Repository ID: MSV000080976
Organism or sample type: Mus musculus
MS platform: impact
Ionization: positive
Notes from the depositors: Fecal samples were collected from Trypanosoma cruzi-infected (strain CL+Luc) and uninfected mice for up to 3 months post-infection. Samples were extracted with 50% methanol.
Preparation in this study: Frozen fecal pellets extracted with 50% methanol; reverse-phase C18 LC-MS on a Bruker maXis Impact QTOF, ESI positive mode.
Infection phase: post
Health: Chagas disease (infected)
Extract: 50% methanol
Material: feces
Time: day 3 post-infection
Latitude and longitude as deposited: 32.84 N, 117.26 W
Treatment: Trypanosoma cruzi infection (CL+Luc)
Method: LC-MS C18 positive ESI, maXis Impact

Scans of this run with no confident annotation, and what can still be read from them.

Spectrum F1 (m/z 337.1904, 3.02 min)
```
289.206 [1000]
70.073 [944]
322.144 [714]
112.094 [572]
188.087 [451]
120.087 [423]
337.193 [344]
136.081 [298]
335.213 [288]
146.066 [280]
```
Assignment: Probably not a sample metabolite as such: calcium adduct ion, CaC18H33OS+. (p = 0.52)

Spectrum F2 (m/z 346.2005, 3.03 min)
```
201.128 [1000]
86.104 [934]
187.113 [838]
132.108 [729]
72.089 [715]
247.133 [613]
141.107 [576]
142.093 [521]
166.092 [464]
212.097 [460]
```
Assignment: Ion formula probably C15H28N3O6+. A better scan would help confirm this.

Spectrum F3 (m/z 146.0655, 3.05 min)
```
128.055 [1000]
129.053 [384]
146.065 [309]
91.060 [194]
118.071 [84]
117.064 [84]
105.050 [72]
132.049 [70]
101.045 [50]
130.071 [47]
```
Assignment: Ion formula probably C6H12NOS+. A better scan would help confirm this.

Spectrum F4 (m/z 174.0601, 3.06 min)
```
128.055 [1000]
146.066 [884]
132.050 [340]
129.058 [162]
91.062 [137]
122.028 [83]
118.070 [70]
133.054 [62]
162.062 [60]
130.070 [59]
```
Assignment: Ion formula probably C7H12NO2S+. Another ion of the same compound would help confirm this.

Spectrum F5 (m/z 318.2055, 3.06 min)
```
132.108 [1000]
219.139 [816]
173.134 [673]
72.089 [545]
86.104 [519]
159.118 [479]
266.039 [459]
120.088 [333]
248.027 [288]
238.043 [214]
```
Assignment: Ion formula probably C14H28N3O5+. A better scan would help confirm this. Some main peaks are unassigned, so the spectrum may be mixed.

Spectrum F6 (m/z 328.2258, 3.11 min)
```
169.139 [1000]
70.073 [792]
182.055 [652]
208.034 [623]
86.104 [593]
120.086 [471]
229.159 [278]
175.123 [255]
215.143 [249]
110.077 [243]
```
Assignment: Ion formula probably C16H30N3O4+. A better scan would help confirm this. Some main peaks are unassigned, so the spectrum may be mixed.

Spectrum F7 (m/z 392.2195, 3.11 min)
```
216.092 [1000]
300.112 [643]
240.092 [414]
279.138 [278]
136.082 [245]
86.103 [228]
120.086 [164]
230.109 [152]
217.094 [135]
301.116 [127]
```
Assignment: Ion formula probably C20H30N3O5+. A better scan would help confirm this.

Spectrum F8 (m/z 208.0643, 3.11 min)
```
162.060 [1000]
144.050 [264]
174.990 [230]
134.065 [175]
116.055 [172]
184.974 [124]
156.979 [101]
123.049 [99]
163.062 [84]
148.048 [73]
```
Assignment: Ion formula probably C7H14NO4S+. Another ion of the same compound would help confirm this. (p = 0.69).
Fragment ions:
- 123.049 C4H11O2S+ (loss of C3H3NO2)
- 134.065 C5H12NOS+ (loss of C2H2O3)
- 144.050 C6H10NOS+ (loss of CH2O2 + H2O)
- 162.060 C6H12NO2S+ (loss of CH2O2)
